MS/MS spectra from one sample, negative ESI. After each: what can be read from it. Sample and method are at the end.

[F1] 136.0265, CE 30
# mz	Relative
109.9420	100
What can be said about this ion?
Ion C4H2N5O-, likely [M-H]- of C4H3N5O; structure open. The spectrum may be mixed. RT = 177 s

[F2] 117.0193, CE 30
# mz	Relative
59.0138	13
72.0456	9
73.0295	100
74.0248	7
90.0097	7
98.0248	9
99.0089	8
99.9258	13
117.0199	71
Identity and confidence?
Composition C4H5O4-; not identified further. A better scan would help confirm this. Confidence 0.98. The spectrum may be mixed. RT = 177 s

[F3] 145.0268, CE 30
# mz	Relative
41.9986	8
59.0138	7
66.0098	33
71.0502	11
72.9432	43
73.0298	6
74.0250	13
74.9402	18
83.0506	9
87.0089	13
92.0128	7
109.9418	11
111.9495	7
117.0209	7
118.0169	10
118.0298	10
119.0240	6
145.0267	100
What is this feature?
Tentative composition C5HN6-. The spectrum may be mixed. RT = 176 s

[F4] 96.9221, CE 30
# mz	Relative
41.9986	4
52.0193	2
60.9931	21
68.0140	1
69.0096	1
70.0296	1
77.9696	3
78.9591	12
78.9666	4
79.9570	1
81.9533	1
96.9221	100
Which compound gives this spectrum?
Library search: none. No formula scored well. The spectrum may be mixed. RT = 176 s

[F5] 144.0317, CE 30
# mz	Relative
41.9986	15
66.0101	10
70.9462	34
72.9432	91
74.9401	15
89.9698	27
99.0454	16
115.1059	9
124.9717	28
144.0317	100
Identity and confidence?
Reads as inorganic or metal-containing ion. Confidence 0.80. RT = 177 s

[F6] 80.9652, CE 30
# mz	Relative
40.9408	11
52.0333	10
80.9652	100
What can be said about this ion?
Tentative composition HO3S-. This ion alone may not settle the call. RT = 178 s

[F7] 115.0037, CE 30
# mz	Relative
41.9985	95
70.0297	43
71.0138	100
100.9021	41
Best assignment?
Composition C4H3O4-; not identified further. The spectrum may be mixed. RT = 177 s

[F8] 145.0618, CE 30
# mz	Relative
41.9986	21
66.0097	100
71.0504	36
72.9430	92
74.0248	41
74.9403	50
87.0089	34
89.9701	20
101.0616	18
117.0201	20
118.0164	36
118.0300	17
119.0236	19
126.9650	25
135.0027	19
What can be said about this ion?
Composition C5H9N2O3-; not identified further. A better scan would help confirm this. The spectrum may be mixed. RT = 177 s

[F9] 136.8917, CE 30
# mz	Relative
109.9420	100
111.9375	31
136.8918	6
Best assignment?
Reads as inorganic or metal-containing ion. Confidence 0.80. The spectrum may be mixed. RT = 176 s

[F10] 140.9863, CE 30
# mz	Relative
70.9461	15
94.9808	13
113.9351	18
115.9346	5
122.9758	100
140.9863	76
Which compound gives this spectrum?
Tentative composition C2H5O5S-. Likely class: Organic sulfonic acids and derivatives. Confidence 0.80. RT = 179 s

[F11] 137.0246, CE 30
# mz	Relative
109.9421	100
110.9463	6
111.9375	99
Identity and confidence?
Ion C7H5O3-, likely [M-H]- of C7H6O3; structure open. Much of the strong signal is not assigned to this ion. The spectrum may be mixed. RT = 178 s

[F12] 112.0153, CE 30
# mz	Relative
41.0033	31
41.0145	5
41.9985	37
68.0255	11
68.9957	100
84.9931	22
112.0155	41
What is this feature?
Ion C3H2N3O2-, likely [M-H]- of C3H3N3O2; structure open. The spectrum may be mixed. RT = 176 s

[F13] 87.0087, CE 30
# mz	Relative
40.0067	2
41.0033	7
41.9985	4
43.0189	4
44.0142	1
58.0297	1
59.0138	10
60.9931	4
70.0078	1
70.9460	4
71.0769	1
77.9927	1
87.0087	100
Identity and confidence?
Composition C3H3O3-; not identified further. A better scan would help confirm this. Confidence 0.98. RT = 177 s

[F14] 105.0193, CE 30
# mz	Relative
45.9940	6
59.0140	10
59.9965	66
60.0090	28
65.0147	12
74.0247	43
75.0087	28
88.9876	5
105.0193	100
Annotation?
Composition C3H5O4-; not identified further. RT = 176 s

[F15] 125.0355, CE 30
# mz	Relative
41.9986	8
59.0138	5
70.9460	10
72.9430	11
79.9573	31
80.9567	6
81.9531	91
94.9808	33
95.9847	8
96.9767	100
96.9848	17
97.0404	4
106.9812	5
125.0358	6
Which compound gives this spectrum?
Tentative composition C5H5N2O2-. The spectrum may be mixed. RT = 179 s

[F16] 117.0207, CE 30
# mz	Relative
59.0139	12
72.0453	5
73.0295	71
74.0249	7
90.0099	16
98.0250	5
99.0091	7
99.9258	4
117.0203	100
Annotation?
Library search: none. No formula scored well. Small ions: 99.0091 C4H3O3-, 73.0295 C3H5O2-, 59.0139 C2H3O2-. The spectrum may be mixed. RT = 178 s

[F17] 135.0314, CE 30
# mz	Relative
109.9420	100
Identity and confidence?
Tentative composition C5H3N4O-. Much of the strong signal is not assigned to this ion. The spectrum may be mixed. RT = 179 s

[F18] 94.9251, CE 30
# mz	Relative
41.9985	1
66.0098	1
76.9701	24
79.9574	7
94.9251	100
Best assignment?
Reads as inorganic or metal-containing ion. Confidence 0.80. The spectrum may be mixed. RT = 178 s

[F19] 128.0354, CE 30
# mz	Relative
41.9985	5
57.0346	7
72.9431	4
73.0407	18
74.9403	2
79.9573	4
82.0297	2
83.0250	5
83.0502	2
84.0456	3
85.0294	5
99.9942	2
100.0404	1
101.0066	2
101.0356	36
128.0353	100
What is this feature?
Composition C5H6NO3-; not identified further. RT = 178 s

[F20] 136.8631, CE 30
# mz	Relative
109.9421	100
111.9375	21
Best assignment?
Reads as inorganic or metal-containing ion. Confidence 0.80. The spectrum may be mixed. RT = 176 s

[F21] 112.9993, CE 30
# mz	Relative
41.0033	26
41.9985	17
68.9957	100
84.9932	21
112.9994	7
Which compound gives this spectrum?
Ion C3HN2O3-, likely [M-H]- of C3H2N2O3; structure open. The spectrum may be mixed. RT = 178 s

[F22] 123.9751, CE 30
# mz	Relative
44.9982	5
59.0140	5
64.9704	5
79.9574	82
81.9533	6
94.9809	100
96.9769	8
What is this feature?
Reads as inorganic or metal-containing ion. Confidence 0.80. The spectrum may be mixed. RT = 176 s

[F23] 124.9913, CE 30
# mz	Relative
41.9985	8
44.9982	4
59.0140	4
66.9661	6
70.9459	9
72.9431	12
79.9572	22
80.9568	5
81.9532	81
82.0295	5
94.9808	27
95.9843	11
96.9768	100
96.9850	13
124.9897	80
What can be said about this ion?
Composition C2H5O4S-; not identified further. The spectrum may be mixed. RT = 176 s

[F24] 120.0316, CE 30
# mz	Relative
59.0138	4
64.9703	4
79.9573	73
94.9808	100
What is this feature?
Composition C4H2N5-; not identified further. A better scan would help confirm this. Much of the strong signal is not assigned to this ion. RT = 179 s

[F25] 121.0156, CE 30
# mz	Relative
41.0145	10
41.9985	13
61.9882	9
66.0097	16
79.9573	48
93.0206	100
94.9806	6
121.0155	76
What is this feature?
Tentative composition C4HN4O-. Confidence 0.77. The spectrum may be mixed. RT = 177 s

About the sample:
Instrument: Thermo Orbitrap Exploris 120
Sample: run type: pooled QC; chromatography: HILIC; ACQUITY UPLC BEH Amide (150 x 2.1 mm, 1.7 μm); material: Tumor cells
Data set: Comparative Untargeted Metabolomics of TIGAR-Knockout and Control HT29 CL.16E Cells
